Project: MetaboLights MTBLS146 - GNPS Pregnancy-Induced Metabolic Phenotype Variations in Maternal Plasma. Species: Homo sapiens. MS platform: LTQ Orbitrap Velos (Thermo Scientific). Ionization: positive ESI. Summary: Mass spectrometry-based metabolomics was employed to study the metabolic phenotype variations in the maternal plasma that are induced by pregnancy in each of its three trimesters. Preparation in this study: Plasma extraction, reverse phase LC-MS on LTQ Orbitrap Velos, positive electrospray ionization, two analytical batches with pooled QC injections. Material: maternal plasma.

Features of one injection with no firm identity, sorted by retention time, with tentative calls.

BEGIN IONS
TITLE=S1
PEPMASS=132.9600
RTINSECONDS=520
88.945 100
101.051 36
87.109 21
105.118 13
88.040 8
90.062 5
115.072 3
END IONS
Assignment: Likely inorganic or metal-containing ion. A better scan would help confirm this. Confidence 0.78.

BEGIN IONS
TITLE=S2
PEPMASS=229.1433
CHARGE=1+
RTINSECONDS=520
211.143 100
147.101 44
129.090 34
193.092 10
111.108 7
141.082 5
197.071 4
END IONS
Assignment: Ion formula probably C12H21O4+. A better scan would help confirm this. Much of the strong signal is not assigned to this ion.

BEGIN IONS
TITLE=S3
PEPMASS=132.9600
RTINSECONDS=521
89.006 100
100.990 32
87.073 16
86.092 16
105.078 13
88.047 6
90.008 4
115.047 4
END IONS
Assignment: Likely inorganic or metal-containing ion. A better scan would help confirm this. Confidence 0.78.

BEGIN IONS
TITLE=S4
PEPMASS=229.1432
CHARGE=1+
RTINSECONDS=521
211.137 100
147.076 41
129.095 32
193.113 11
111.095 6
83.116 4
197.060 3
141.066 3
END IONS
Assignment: Ion formula probably C12H21O4+. A better scan would help confirm this. Much of the strong signal is not assigned to this ion.

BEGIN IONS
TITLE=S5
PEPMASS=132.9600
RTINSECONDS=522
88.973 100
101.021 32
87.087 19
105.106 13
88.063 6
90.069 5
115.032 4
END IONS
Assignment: Likely inorganic or metal-containing ion. A better scan would help confirm this. Confidence 0.78.

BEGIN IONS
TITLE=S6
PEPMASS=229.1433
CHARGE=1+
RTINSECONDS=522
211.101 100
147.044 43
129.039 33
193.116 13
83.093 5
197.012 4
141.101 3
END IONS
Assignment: Ion formula probably C12H21O4+. A better scan would help confirm this. Much of the strong signal is not assigned to this ion.

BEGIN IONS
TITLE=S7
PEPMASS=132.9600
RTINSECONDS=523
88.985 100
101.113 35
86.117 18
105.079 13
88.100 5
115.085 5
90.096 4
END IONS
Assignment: Likely inorganic or metal-containing ion. A better scan would help confirm this. Confidence 0.78.

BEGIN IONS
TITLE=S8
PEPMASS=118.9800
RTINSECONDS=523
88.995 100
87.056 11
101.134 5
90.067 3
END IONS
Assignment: Likely inorganic or metal-containing ion. A better scan would help confirm this. Confidence 0.78.

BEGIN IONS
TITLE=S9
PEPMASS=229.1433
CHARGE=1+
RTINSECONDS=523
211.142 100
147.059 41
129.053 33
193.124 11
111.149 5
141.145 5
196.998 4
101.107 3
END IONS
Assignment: Ion formula probably C12H21O4+. A better scan would help confirm this. Much of the strong signal is not assigned to this ion.

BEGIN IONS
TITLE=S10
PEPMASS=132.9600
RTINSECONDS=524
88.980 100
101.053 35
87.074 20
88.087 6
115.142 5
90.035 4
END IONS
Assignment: Likely inorganic or metal-containing ion. A better scan would help confirm this. Confidence 0.78.

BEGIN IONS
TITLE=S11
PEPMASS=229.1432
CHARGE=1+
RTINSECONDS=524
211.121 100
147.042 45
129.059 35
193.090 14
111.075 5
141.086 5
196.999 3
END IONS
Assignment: Ion formula probably C12H21O4+. A better scan would help confirm this. Much of the strong signal is not assigned to this ion.

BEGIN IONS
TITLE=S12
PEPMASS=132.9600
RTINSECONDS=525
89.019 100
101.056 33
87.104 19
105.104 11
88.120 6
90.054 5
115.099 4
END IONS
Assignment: Likely inorganic or metal-containing ion. A better scan would help confirm this. Confidence 0.78.

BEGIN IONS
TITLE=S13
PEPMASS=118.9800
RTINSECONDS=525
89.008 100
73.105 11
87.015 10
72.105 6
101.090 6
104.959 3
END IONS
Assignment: Likely inorganic or metal-containing ion. A better scan would help confirm this. Confidence 0.78.

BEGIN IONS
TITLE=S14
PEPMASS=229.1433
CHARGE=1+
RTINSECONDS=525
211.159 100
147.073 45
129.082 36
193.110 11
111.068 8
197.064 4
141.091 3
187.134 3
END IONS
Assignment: Ion formula probably C12H21O4+. A better scan would help confirm this. Much of the strong signal is not assigned to this ion.

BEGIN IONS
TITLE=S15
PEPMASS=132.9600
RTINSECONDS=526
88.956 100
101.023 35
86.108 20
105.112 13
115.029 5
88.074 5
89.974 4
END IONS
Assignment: Likely inorganic or metal-containing ion. A better scan would help confirm this. Confidence 0.78.

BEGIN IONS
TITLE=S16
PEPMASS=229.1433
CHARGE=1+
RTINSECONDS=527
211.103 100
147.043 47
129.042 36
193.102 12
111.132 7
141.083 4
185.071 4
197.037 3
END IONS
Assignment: Ion formula probably C12H21O4+. A better scan would help confirm this. Much of the strong signal is not assigned to this ion.

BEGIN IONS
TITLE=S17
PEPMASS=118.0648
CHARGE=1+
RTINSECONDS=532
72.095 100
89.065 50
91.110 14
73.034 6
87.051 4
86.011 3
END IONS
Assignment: Ion formula probably C8H8N+. A better scan would help confirm this. Much of the strong signal is not assigned to this ion.

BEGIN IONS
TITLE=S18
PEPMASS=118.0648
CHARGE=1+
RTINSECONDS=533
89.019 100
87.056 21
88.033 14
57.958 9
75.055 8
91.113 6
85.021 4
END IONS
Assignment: Ion formula probably C8H8N+. A better scan would help confirm this. Much of the strong signal is not assigned to this ion.

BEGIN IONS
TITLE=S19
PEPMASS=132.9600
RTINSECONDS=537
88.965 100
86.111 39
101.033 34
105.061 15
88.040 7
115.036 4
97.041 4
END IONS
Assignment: Likely inorganic or metal-containing ion. A better scan would help confirm this. Confidence 0.78.
